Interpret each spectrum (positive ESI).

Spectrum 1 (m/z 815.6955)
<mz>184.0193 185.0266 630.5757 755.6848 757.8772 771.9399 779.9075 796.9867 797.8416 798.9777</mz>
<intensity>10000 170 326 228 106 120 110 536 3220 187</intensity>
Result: Tentative composition C47H96N2O6P+. Elutes at 74.3 min.

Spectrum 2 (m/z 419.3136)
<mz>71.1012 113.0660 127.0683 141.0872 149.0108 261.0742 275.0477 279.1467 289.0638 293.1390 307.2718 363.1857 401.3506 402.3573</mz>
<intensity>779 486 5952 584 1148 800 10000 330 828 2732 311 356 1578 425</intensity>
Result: Composition C26H43O4+; not identified further. A better scan would help confirm this. Much of the strong signal is not assigned to this ion. Elutes at 74.4 min.

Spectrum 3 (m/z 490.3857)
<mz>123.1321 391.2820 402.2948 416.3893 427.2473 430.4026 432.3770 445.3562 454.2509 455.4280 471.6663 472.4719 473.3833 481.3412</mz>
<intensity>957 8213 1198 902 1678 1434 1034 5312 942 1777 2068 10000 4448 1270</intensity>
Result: Tentative composition C30H52NO4+. Elutes at 74.5 min.

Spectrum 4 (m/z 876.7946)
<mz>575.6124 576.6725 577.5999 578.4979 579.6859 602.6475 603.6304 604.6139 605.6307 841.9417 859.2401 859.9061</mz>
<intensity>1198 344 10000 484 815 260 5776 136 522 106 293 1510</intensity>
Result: Composition C55H106NO6+; not identified further. A better scan would help confirm this. Elutes at 74.7 min.

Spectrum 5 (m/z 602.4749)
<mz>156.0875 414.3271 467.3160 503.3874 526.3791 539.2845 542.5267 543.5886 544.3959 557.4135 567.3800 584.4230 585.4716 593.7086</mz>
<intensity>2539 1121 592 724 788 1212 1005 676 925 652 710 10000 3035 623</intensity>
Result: Tentative composition C37H64NO5+. Elutes at 74.8 min.

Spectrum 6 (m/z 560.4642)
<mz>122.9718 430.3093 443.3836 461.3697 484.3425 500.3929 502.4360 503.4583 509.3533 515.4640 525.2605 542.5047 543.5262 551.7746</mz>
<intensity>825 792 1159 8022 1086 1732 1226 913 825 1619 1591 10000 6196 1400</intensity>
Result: Composition C35H62NO4+; not identified further. A better scan would help confirm this. Much of the strong signal is not assigned to this ion. Elutes at 74.9 min.

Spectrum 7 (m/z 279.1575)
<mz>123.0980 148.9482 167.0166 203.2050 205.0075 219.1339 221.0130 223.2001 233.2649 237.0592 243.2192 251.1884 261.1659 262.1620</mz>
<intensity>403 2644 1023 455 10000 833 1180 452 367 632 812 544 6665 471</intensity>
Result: Composition C16H23O4+; not identified further. A better scan would help confirm this. Much of the strong signal is not assigned to this ion. Elutes at 75.0 min.

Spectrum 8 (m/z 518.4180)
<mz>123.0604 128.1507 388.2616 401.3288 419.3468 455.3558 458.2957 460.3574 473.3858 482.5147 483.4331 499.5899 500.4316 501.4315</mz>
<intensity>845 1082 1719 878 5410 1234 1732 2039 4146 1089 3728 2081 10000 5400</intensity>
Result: Tentative composition C32H56NO4+. Much of the strong signal is not assigned to this ion. Elutes at 75.0 min.

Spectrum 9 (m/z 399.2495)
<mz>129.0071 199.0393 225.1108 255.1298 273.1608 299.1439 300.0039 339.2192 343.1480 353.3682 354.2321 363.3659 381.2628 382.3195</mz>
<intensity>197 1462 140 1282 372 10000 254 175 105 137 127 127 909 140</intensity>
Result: Composition C18H40O7P+; not identified further. A better scan would help confirm this. Much of the strong signal is not assigned to this ion. Elutes at 75.1 min.

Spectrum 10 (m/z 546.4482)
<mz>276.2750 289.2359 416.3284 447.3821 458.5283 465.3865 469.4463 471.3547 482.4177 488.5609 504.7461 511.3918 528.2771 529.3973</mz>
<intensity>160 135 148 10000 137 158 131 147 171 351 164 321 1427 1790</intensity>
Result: Tentative formulas, best first: C34H60NO4+, score 0.46. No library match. Elutes at 75.1 min.

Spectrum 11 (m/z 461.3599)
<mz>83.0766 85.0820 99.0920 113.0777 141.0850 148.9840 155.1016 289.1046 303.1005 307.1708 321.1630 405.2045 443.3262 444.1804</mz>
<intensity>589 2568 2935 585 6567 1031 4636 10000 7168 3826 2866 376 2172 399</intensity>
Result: Composition C29H49O4+; not identified further. A better scan would help confirm this. Much of the strong signal is not assigned to this ion. Elutes at 75.1 min.

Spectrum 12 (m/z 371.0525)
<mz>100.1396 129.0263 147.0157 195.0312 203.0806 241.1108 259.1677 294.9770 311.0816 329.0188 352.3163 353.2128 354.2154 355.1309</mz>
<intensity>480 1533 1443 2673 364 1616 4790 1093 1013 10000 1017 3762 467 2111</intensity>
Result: Likely metal adduct ion. A better scan would help confirm this. Confidence 0.76. Elutes at 75.2 min.

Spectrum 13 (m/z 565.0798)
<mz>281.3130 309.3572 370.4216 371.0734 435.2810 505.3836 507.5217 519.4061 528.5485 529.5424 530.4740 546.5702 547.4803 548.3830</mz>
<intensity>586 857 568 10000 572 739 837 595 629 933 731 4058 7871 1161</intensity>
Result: [M+H]+ of C16H26N2O16P2; a weak lead is dTDP-D-glucose, Cc1cn(C2CC(O)C(COP(=O)(O)OP(=O)(O)OC3OC(CO)C(O)C(O)C3O)O2)c(=O)[nH]c1=O or something close to it. Elutes at 75.3 min.

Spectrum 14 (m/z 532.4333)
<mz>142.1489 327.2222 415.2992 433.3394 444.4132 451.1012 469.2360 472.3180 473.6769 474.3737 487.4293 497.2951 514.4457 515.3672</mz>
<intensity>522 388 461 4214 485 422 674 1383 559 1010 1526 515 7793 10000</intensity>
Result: Tentative composition C33H58NO4+. A better scan would help confirm this. Much of the strong signal is not assigned to this ion. Elutes at 75.3 min.

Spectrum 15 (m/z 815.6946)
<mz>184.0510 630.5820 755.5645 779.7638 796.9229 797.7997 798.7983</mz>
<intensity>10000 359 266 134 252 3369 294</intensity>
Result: A weak lead: SM 42:1;O2, C47H95N2O6P, [M+H]+. Confidence 0.58. Elutes at 75.5 min.

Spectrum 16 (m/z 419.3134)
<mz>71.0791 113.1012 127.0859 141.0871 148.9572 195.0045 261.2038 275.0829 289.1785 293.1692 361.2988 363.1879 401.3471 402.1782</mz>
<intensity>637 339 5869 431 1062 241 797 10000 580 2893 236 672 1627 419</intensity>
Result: Composition C26H43O4+; not identified further. A better scan would help confirm this. Much of the strong signal is not assigned to this ion. Elutes at 75.5 min.

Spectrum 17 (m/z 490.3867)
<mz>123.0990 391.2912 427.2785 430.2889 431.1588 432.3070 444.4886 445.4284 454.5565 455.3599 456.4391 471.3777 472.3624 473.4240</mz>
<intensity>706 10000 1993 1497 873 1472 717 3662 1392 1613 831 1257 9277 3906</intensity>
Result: Tentative composition C30H52NO4+. Much of the strong signal is not assigned to this ion. Elutes at 75.5 min.

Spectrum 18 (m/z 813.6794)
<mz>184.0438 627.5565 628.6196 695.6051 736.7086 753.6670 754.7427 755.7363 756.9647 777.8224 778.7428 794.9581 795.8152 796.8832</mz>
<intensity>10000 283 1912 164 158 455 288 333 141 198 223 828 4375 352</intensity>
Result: C47H94N2O6P+; most likely C47H93N2O6P as [M+H]+. No structure assigned. Likely class: Sphingolipids. A better scan would help confirm this. Confidence 0.80. Elutes at 75.6 min.

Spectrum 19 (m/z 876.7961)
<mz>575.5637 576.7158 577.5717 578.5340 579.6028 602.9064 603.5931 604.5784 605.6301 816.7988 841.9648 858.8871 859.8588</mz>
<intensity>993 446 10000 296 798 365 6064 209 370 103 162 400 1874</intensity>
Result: Composition C55H106NO6+; not identified further. A better scan would help confirm this. Elutes at 75.9 min.

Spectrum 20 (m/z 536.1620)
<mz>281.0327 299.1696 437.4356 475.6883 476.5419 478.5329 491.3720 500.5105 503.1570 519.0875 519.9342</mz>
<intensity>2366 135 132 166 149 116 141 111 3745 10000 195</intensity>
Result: Likely siloxane background ion. A better scan would help confirm this. Confidence 0.93. Elutes at 75.9 min.

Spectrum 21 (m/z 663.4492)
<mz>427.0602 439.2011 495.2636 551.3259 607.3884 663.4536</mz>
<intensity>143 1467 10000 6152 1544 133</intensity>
<label>"" "C26H32O4P+" "C30H40O4P+ (loss of C12H24)" "C34H48O4P+ (loss of C8H16)" "C38H56O4P+ (loss of C4H8)" "C42H64O4P+ (precursor)"</label>
Result: Likely Tris(2,4-di-tert-butylphenyl)phosphate, CC(C)(C)c1ccc(OP(=O)(Oc2ccc(C(C)(C)C)cc2C(C)(C)C)Oc2ccc(C(C)(C)C)cc2C(C)(C)C)c(C(C)(C)C)c1 (C42H63O4P, [M+H]+). Likely class: Organic phosphoric acids and derivatives. Confidence 0.80. Elutes at 76.0 min.
Possible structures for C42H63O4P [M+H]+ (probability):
Tris(2,4-di-tert-butylphenyl)phosphate, CC(C)(C)c1ccc(OP(=O)(Oc2ccc(C(C)(C)C)cc2C(C)(C)C)Oc2ccc(C(C)(C)C)cc2C(C)(C)C)c(C(C)(C)C)c1: 80%
tris(3,5-ditert-butylphenyl) phosphate, CC(C)(C)c1cc(OP(=O)(Oc2cc(C(C)(C)C)cc(C(C)(C)C)c2)Oc2cc(C(C)(C)C)cc(C(C)(C)C)c2)cc(C(C)(C)C)c1: 4%
other: 16%

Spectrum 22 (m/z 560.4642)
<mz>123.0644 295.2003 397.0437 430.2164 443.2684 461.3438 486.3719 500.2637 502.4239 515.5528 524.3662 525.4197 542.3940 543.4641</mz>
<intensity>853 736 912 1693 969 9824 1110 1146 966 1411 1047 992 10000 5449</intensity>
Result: Tentative composition C35H62NO4+. A better scan would help confirm this. Much of the strong signal is not assigned to this ion. Elutes at 76.0 min.

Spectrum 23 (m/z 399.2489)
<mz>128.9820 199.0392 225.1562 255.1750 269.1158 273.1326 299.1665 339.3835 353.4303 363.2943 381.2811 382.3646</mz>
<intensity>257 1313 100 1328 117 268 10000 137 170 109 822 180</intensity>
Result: Composition C18H40O7P+; not identified further. A better scan would help confirm this. Much of the strong signal is not assigned to this ion. Elutes at 76.1 min.

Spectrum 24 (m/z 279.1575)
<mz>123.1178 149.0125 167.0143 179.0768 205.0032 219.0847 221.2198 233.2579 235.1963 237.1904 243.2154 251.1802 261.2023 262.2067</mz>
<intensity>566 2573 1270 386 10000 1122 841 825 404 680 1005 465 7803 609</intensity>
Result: Tentative composition C16H23O4+. Much of the strong signal is not assigned to this ion. Elutes at 76.1 min.

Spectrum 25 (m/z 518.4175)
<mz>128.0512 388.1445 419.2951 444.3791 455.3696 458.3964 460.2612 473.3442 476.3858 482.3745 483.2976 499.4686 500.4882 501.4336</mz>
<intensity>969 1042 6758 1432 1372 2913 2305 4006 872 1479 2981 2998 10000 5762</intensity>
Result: Tentative composition C32H56NO4+. Much of the strong signal is not assigned to this ion. Elutes at 76.2 min.

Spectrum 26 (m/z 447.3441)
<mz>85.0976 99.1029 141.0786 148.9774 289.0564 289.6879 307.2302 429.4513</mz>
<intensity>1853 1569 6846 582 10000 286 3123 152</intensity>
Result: Tentative composition C28H47O4+. Much of the strong signal is not assigned to this ion. Elutes at 76.2 min.

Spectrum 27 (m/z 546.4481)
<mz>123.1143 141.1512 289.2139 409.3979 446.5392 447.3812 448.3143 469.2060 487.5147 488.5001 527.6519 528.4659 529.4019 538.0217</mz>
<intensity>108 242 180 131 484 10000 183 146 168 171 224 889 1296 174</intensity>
<label>"" "" "" "" "" "C29H51O3+ (loss of C5H9NO)" "" "" "" "" "" "" "" ""</label>
Result: Tentative composition C34H60NO4+. Confidence 0.56. Elutes at 76.2 min.

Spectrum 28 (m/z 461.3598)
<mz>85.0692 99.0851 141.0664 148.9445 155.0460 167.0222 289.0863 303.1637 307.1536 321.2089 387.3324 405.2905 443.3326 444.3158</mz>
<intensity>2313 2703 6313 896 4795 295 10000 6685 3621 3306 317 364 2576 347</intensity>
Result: Composition C29H49O4+; not identified further. A better scan would help confirm this. Much of the strong signal is not assigned to this ion. Elutes at 76.2 min.

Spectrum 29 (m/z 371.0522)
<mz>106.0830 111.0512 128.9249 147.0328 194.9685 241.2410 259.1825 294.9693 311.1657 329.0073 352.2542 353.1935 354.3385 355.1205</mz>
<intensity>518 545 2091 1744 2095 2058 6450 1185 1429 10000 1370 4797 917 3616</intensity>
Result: Likely metal adduct ion. A better scan would help confirm this. Confidence 0.76. Elutes at 76.3 min.

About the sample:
Organism or sample type: Mus musculus
Instrument: LTQ Orbitrap Velos Pro
Study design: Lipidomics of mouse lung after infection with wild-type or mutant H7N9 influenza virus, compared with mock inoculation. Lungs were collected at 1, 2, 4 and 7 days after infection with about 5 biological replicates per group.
Material: lung
Method: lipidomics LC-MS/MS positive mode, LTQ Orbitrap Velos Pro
Time: 1 days
Data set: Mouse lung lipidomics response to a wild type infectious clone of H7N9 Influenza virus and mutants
